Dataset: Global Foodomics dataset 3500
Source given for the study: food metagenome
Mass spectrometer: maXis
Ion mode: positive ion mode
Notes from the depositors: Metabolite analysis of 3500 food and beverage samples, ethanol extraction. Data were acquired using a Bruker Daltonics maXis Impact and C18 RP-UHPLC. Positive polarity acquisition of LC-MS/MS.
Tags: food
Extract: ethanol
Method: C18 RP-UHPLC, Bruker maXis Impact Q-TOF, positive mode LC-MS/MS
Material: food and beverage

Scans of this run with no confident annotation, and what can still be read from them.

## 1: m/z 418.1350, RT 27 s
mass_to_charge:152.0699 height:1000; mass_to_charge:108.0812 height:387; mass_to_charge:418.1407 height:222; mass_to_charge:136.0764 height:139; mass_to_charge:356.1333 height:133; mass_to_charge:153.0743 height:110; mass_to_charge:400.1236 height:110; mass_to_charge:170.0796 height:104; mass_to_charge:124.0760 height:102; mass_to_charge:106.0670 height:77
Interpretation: The ion is C17H24NO11+.

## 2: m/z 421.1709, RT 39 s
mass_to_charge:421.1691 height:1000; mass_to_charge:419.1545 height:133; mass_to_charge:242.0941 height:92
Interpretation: Ion formula probably C16H30NaO11+. This scan alone may not settle the call.

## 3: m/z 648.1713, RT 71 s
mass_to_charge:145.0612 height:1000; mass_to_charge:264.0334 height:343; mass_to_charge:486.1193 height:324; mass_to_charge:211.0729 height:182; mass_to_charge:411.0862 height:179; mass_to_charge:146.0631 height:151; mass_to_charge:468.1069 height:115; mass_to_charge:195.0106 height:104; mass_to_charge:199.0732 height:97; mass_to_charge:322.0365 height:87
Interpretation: C25H34N3O15S+; most likely C25H33N3O15S as [M+H]+. No structure assigned. Class: Carboxylic acids and derivatives. Estimated probability 0.90.
Peak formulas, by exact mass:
486.1193 = C19H24N3O10S+
411.0862 = C17H19N2O8S+
211.0729 = C9H11N2O4+
199.0732 = C8H11N2O4+
145.0612 = C5H9N2O3+

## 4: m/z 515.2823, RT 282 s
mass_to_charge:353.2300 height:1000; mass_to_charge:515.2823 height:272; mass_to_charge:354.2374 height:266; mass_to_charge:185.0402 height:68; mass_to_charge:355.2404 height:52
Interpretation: Ion formula probably C24H44NaO10+. Estimated probability 0.77.
Peak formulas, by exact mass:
515.2823 = C24H44NaO10+ precursor
353.2300 = C18H34NaO5+

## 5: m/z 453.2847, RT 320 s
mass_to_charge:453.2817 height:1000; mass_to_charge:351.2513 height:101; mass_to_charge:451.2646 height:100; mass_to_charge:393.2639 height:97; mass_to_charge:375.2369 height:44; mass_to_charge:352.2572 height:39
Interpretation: C23H42NaO7+; most likely C23H42O7 as [M+Na]+. No structure assigned. This scan alone may not settle the call. Estimated probability 0.87.
Peak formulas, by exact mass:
453.2817 = C23H42NaO7+ precursor
375.2369 = C17H36NaO7+ loss of C6H6
351.2513 = C19H36NaO4+

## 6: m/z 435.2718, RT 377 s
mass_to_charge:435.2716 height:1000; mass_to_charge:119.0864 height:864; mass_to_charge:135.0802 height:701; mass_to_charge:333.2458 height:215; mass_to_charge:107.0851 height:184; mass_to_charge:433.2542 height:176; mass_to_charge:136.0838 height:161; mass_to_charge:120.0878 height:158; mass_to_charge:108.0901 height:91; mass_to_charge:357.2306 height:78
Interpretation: C23H40NaO6+; most likely C23H40O6 as [M+Na]+. No structure assigned. This scan alone may not settle the call. Estimated probability 0.88.
Peak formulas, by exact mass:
435.2716 = C23H40NaO6+ precursor
357.2306 = C19H33O6+ loss of C4H7Na
333.2458 = C21H33O3+
135.0802 = C9H11O+
119.0864 = C9H11+
107.0851 = C8H11+

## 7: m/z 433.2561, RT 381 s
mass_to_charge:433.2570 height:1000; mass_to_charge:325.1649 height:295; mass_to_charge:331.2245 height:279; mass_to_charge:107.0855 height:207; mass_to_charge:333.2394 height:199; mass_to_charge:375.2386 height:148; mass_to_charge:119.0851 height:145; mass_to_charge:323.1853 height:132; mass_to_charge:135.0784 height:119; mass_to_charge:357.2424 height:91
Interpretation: C23H38NaO6+; most likely C23H38O6 as [M+Na]+. No structure assigned. Estimated probability 0.71.
Peak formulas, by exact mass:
433.2570 = C23H38NaO6+ precursor
333.2394 = C19H34NaO3+
331.2245 = C19H32NaO3+
135.0784 = C7H12NaO+
119.0851 = C9H11+
107.0855 = C8H11+

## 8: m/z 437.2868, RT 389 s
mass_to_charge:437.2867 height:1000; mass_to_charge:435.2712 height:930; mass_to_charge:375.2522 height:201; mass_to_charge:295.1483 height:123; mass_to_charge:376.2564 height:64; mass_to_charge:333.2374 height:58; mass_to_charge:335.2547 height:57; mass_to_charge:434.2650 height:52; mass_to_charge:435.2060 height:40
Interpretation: Ion formula probably C23H42NaO6+.

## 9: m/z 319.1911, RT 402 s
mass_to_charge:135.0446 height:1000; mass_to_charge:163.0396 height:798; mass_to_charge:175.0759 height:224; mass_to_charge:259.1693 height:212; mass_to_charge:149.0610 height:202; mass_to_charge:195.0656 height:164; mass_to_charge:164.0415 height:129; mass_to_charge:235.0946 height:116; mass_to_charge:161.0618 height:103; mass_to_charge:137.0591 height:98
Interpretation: C19H27O4+; most likely C19H26O4 as [M+H]+. No structure assigned. Estimated probability 0.82.
Chance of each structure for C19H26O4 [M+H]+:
COC(=O)Cc1cc(O)cc(CC=C(C)CCC=C(C)C)c1O (44%)
COC(=O)Cc1cc(O)cc2c1OC(C)(CCC=C(C)C)CC2 (in silico) (6%)
not listed (50%)
Peak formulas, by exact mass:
259.1693 = C17H23O2+ loss of C2H4O2
195.0656 = C10H11O4+
175.0759 = C11H11O2+
163.0396 = C9H7O3+
149.0610 = C9H9O2+
137.0591 = C8H9O2+
135.0446 = C8H7O2+

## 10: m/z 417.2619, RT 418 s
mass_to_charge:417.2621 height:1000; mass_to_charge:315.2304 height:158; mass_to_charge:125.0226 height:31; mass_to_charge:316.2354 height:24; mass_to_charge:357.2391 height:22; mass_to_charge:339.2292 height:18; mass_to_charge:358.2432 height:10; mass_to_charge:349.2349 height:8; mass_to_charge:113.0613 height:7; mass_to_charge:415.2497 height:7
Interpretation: C23H38NaO5+; most likely C23H38O5 as [M+Na]+. No structure assigned. This scan alone may not settle the call. Estimated probability 0.86.
Peak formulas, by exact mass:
417.2621 = C23H38NaO5+ precursor
357.2391 = C21H34NaO3+ loss of C2H4O2
349.2349 = C19H34NaO4+ loss of C4H4O
339.2292 = C21H32NaO2+ loss of C2H6O3
315.2304 = C19H32NaO2+

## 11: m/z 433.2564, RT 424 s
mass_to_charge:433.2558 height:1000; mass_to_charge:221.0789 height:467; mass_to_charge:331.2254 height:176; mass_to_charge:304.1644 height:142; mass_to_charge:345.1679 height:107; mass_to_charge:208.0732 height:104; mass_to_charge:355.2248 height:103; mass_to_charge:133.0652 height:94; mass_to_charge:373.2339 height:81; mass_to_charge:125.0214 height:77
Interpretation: C23H38NaO6+; most likely C23H38O6 as [M+Na]+. No structure assigned. Estimated probability 0.86.
Peak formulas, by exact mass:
433.2558 = C23H38NaO6+ precursor
373.2339 = C21H34NaO4+ loss of C2H4O2
355.2248 = C21H32NaO3+ loss of C2H6O3
345.1679 = C18H26NaO5+ loss of C5H12O
331.2254 = C19H32NaO3+
304.1644 = C16H25NaO4+•
221.0789 = C10H14NaO4+
208.0732 = C11H12O4+•
133.0652 = C9H9O+
125.0214 = C4H6NaO3+

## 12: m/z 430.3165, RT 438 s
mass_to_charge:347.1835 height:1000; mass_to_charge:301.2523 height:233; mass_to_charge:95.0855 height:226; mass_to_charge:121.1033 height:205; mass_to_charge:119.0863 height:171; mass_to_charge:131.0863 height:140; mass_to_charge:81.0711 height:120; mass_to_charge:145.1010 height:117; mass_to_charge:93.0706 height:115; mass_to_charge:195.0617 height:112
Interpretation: Ion formula probably C23H44NO6+. Another ion of the same compound would help confirm this. Much of the strong signal is not assigned to this ion.

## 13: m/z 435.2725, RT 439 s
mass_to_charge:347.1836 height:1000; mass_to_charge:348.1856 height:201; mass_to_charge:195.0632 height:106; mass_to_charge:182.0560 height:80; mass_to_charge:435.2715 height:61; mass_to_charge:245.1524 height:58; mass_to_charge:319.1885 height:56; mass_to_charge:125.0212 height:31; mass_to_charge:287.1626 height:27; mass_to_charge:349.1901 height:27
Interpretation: Ion formula probably C23H40NaO6+. This scan alone may not settle the call. Estimated probability 0.72.
Peak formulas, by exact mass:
435.2715 = C23H40NaO6+ precursor
347.1836 = C18H28NaO5+ loss of C5H12O
319.1885 = C17H28NaO4+
245.1524 = C14H22NaO2+
195.0632 = C8H12NaO4+

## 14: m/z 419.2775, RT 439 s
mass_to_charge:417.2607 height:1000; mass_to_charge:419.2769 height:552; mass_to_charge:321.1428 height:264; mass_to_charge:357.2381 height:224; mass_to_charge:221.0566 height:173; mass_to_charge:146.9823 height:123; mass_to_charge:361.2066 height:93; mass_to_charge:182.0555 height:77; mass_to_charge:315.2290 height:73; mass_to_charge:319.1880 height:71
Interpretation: Ion formula probably C23H40NaO5+. This scan alone may not settle the call.

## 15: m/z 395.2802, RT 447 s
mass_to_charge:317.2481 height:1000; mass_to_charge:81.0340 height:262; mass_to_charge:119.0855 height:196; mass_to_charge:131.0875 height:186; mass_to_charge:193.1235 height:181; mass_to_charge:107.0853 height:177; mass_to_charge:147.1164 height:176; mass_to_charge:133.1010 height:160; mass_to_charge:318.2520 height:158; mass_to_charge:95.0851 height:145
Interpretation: C23H39O5+; most likely C23H38O5 as [M+H]+. No structure assigned. Estimated probability 0.72.
Peak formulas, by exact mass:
317.2481 = C21H33O2+ loss of C2H6O3
193.1235 = C12H17O2+
147.1164 = C11H15+
133.1010 = C10H13+
119.0855 = C9H11+
107.0853 = C8H11+
95.0851 = C7H11+
81.0340 = C5H5O+

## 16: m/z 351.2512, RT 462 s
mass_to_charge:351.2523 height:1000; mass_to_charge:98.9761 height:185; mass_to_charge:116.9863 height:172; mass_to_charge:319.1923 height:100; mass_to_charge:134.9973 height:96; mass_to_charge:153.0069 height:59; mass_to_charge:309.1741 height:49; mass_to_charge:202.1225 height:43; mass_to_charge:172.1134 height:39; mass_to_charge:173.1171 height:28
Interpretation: The ion is C19H36NaO4+. Another ion of the same compound would help confirm this.

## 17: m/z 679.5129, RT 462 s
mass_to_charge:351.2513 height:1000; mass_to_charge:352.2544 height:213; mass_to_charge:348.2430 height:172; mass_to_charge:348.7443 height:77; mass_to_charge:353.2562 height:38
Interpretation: Tentatively Avocadene 1-acetate, C=CCCCCCCCCCCCC(O)CC(O)COC(C)=O or a related isomer (C19H36O4, [2M+Na]+). Another ion of the same compound would help confirm this. Estimated probability 0.62.
Peak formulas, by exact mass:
351.2513 = C19H36NaO4+

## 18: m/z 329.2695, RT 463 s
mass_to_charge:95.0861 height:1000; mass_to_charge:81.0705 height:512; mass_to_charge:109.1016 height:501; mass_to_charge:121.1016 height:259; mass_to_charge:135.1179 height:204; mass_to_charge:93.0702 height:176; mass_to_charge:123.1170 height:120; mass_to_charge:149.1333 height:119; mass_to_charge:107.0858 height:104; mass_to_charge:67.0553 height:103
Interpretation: Tentatively Avocadene 1-acetate, C=CCCCCCCCCCCCC(O)CC(O)COC(C)=O or a related isomer (C19H36O4, [M+H]+). Estimated probability 0.67.
Chance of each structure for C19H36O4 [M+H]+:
Avocadene 1-acetate, C=CCCCCCCCCCCCC(O)CC(O)COC(C)=O (67%)
[(3R,5R)-1,3-dihydroxyheptadec-16-en-5-yl] acetate, C=CCCCCCCCCCCC(CC(O)CCO)OC(C)=O (7%)
3,5-dihydroxyheptadec-16-enyl acetate, C=CCCCCCCCCCCC(O)CC(O)CCOC(C)=O (5%)
1,5-dihydroxyheptadec-16-en-3-yl acetate, C=CCCCCCCCCCCC(O)CC(CCO)OC(C)=O (4%)
not listed (17%)
Peak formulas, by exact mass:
149.1333 = C11H17+
135.1179 = C10H15+
123.1170 = C9H15+
121.1016 = C9H13+
109.1016 = C8H13+
107.0858 = C8H11+
95.0861 = C7H11+
93.0702 = C7H9+
81.0705 = C6H9+
67.0553 = C5H7+

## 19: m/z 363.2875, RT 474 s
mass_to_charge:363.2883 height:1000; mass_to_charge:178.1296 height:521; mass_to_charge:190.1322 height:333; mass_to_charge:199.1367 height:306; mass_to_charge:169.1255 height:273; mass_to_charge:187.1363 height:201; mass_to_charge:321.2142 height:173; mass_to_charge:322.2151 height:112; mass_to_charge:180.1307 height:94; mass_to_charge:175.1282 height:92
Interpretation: The ion is C21H40NaO3+. Another ion of the same compound would help confirm this. Much of the strong signal is not assigned to this ion.

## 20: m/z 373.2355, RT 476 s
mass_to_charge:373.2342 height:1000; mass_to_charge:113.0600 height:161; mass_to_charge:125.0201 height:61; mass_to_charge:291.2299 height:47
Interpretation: C21H34NaO4+; most likely C21H34O4 as [M+Na]+. No structure assigned. Estimated probability 0.80.
Peak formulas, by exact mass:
373.2342 = C21H34NaO4+ precursor
291.2299 = C17H32NaO2+ loss of C4H2O2
113.0600 = C6H9O2+

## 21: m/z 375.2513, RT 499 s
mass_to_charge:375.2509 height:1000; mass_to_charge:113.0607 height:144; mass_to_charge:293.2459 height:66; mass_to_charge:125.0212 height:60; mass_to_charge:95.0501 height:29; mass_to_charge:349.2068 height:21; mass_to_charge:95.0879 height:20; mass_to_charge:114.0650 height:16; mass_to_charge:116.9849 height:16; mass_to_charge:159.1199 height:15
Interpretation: By mass alone: 113.0607 C6H9O2+, 95.0501 C6H7O+. Candidate ion formulas, none certain: C21H36NaO4+ 0.08.

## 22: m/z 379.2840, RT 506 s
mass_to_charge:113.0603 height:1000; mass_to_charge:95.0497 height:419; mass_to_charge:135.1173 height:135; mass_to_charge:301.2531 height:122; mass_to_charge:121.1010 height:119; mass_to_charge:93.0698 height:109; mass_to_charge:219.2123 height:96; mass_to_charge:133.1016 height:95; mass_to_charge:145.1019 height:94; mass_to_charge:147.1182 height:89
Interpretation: C23H39O4+; most likely C23H38O4 as [M+H]+. No structure assigned. Estimated probability 0.71.
Chance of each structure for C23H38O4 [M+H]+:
Persenone A, CCCCCC=CCC=CCCCCCC=CC(=O)CC(O)COC(C)=O (49%)
not listed (51%)
Peak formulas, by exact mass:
301.2531 = C21H33O+ loss of C2H6O3
219.2123 = C16H27+
147.1182 = C11H15+
145.1019 = C11H13+
135.1173 = C10H15+
133.1016 = C10H13+
121.1010 = C9H13+
113.0603 = C6H9O2+
95.0497 = C6H7O+
93.0698 = C7H9+

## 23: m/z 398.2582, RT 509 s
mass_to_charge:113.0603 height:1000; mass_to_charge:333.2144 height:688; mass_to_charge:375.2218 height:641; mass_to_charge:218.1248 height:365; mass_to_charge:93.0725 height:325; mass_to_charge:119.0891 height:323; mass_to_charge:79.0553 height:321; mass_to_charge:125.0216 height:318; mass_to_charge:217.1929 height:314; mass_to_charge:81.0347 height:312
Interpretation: By mass alone: 81.0347 C5H5O+, 79.0553 C6H7+.

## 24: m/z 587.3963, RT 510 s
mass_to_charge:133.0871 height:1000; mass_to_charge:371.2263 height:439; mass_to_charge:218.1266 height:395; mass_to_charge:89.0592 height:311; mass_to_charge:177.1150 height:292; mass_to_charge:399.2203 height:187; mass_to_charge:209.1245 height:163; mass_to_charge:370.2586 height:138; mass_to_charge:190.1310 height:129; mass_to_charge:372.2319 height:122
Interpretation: By mass alone: 133.0871 C6H13O3+, 89.0592 C4H9O2+.

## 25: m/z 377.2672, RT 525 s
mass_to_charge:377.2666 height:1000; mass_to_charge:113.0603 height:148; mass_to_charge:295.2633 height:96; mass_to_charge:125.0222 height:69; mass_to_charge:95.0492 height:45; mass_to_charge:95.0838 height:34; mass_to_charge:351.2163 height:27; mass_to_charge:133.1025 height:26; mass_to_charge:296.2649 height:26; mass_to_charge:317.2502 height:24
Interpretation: Ion formula probably C21H38NaO4+. Estimated probability 0.56.
Chance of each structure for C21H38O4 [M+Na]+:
CCCCCCC=CCCCCCCCC(=O)CC(O)COC(C)=O (in silico) (13%)
not listed (87%)
Peak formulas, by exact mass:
377.2666 = C21H38NaO4+ precursor
317.2502 = C21H33O2+ loss of H5NaO2
133.1025 = C10H13+
125.0222 = C4H6NaO3+
113.0603 = C6H9O2+
95.0492 = C6H7O+

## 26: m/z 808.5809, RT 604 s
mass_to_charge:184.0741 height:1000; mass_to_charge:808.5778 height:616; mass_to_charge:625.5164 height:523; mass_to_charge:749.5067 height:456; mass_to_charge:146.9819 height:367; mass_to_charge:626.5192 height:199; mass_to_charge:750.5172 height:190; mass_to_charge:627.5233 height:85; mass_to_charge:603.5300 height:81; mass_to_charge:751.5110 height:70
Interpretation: Ion formula probably C44H82NNaO8P+. What was isolated is the M+2 isotope of that ion. Estimated probability 0.52.

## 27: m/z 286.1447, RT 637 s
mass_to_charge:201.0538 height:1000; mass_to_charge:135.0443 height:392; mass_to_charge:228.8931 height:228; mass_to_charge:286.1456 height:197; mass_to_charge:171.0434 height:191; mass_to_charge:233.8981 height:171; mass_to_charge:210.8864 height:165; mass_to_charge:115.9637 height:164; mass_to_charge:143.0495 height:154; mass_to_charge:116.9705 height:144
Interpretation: The ion is C17H20NO3+. This scan alone may not settle the call.

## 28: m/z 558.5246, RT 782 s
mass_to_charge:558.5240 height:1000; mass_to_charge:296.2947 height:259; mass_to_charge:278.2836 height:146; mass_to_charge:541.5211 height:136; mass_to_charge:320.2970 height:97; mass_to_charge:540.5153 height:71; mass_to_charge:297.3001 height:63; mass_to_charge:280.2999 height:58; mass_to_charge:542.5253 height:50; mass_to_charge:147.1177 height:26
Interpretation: Ion formula probably C37H68NO2+. Estimated probability 0.62.
Peak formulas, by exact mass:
558.5240 = C37H68NO2+ precursor
541.5211 = C37H67NO+•
540.5153 = C37H66NO+ loss of H2O
320.2970 = C21H38NO+
296.2947 = C19H38NO+
280.2999 = C19H38N+
278.2836 = C19H36N+
147.1177 = C11H15+
